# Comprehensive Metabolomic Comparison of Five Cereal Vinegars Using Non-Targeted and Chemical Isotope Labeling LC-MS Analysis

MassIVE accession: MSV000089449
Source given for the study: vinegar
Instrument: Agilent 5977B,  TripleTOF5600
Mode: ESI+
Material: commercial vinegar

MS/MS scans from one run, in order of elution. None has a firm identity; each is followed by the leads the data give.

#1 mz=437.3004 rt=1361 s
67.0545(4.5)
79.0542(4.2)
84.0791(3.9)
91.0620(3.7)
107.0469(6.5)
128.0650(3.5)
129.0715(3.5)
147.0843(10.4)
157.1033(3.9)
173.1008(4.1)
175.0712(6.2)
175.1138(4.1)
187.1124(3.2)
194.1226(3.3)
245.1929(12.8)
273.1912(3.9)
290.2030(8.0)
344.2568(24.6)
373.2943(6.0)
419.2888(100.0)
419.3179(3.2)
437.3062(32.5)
Best ion formula, uncertain: C24H41N2O5+. This ion alone may not settle the call. Estimated probability 0.78.
Peak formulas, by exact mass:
437.3062 C24H41N2O5+ (precursor)
419.2888 C24H39N2O4+ (loss of H2O)
344.2568 C22H34NO2+ (loss of C2H7NO3)
175.0712 C6H11N2O4+
79.0542 C6H7+
67.0545 C5H7+

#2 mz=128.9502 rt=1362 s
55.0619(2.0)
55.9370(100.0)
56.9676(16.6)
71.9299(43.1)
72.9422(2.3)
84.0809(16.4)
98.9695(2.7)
Reads as inorganic or metal-containing ion. Estimated probability 0.80.

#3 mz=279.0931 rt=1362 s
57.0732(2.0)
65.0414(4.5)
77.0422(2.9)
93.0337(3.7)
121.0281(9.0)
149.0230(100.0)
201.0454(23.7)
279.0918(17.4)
Ion formula C18H16OP+; adduct and structure open. Much of the strong signal is not assigned to this ion.

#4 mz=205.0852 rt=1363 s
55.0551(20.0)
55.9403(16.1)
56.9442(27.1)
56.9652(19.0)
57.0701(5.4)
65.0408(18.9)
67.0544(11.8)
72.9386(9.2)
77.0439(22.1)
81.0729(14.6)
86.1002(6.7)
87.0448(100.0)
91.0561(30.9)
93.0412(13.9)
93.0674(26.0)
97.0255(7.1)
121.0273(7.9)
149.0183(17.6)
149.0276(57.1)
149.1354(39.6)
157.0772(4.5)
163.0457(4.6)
Best ion formula, uncertain: C12H13O3+. This scan alone may not settle the call. Much of the strong signal is not assigned to this ion.

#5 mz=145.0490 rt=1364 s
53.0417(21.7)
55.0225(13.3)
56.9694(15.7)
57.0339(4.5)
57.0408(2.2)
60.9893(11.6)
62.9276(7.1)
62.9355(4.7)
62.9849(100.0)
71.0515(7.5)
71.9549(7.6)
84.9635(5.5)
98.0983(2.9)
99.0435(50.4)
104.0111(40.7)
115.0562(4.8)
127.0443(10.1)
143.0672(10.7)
Best ion formula, uncertain: C6H9O4+. Much of the strong signal is not assigned to this ion.

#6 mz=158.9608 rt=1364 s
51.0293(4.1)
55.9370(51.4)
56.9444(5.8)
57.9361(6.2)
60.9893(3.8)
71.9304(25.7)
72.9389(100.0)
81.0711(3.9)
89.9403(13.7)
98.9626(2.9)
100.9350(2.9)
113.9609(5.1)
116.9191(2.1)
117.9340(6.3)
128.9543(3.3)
Reads as inorganic or metal-containing ion. Estimated probability 0.80.

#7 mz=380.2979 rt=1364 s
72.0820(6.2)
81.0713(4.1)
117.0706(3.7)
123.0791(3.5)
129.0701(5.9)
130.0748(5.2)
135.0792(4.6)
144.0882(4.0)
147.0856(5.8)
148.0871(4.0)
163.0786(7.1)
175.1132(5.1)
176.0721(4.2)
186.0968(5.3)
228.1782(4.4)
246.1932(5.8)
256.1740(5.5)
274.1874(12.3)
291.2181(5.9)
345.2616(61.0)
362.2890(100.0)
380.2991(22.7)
Ion formula C22H39N2O3+; adduct and structure open. The selected precursor is its M+1 isotope peak.

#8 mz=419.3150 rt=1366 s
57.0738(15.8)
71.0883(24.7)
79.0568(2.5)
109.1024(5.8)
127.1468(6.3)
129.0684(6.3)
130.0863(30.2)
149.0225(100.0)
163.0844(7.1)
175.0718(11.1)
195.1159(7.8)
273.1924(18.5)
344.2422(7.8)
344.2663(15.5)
Ion C26H43O4+, likely [M+H]+ of C26H42O4; structure open.
